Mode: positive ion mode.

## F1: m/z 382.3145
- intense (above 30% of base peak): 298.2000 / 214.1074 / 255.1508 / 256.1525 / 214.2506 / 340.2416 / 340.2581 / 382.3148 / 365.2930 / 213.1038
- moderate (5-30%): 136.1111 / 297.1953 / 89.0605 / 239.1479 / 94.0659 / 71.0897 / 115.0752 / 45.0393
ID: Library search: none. No formula scored well. Low-mass fragments fit 94.0659 C6H8N+, 89.0605 C4H9O2+. Possible markers: 89.0605 (polyethylene glycol unit). Observed at 787 s.

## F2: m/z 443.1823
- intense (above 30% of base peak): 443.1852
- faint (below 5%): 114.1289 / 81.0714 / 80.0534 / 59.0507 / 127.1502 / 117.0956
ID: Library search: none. No formula scored well. Low-mass fragments fit 114.1289 C7H16N+, 81.0714 C6H9+, 59.0507 C3H7O+. Observed at 787 s.

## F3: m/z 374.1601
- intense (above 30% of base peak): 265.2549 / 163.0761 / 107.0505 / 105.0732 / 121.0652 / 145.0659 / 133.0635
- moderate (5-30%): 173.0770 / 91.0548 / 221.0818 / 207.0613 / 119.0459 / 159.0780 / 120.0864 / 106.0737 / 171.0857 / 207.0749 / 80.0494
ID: Best ion formula, uncertain: C20H24NO6+. This scan alone may not settle the call. Observed at 787 s.

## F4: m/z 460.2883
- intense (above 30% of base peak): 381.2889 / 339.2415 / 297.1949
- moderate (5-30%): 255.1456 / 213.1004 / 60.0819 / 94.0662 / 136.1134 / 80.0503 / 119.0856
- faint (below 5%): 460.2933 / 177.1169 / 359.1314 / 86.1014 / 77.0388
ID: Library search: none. Candidate ion formulas, none certain: C23H42NO8+ (score 0.14, explains 88%). Low-mass fragments fit 136.1134 C9H14N+, 94.0662 C6H8N+, 80.0503 C5H6N+, 60.0819 C3H10N+. Observed at 804 s.

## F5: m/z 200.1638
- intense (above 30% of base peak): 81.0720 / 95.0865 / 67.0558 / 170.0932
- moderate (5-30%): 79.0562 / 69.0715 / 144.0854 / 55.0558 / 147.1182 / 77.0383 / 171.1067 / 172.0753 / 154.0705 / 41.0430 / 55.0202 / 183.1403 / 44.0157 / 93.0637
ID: Best ion formula, uncertain: C11H22NO2+. Observed at 806 s.

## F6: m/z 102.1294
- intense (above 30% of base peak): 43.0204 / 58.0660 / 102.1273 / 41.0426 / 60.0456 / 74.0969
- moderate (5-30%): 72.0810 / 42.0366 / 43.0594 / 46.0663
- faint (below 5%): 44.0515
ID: C6H16N+; most likely C6H15N as [M+H]+. No structure assigned. Some main peaks are unassigned, so the spectrum may be mixed. Observed at 809 s.

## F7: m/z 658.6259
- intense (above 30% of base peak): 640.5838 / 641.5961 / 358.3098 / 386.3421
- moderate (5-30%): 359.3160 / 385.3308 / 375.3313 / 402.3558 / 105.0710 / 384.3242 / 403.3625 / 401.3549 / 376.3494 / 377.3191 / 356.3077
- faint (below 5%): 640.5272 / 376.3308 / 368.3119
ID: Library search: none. No formula scored well. Mass differences fit NH3 to 641.5961. Low-mass fragments fit 105.0710 C8H9+. Observed at 793 s.

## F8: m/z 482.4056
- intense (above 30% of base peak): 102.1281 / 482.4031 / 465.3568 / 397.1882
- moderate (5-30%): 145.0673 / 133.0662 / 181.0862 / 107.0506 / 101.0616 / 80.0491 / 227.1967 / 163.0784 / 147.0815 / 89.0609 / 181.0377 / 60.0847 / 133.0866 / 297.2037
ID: Best ion formula, uncertain: C25H56NO7+. This spectrum alone may not be enough to confirm it. Observed at 797 s.

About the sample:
Source given for the study: unidentified soil organisms
Mass spectrometer: TripleTOF 5600
This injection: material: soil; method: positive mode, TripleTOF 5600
Title: Nitrogen deposition soil samples
